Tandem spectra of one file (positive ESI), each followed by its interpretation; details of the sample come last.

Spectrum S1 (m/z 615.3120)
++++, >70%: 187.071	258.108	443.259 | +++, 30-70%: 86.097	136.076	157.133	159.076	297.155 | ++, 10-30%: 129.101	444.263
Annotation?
Small ions: 86.097 C5H12N+. Often a marker: 86.097 (leucine or isoleucine immonium); isomers are possible. RT = 219 s

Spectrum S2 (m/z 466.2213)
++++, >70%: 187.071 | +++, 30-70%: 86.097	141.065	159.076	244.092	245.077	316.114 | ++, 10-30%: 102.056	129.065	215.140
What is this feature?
Small ions: 102.056 C4H8NO2+, 86.097 C5H12N+. Often a marker: 86.097 (leucine or isoleucine immonium); isomers are possible. RT = 217 s

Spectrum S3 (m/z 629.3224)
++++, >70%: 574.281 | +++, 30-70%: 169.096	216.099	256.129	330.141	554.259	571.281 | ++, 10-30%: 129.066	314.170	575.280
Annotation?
No annotation. RT = 216 s

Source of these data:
Source given for the study: food metagenome
Acquired on: maXis
Preparation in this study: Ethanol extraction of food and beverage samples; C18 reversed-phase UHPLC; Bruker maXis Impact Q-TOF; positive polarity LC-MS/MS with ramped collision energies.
Material: food and beverage
Extract: ethanol
Method: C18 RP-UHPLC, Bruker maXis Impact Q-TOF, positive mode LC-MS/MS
Study: Global Foodomics dataset 3500
Keywords: food
Accession: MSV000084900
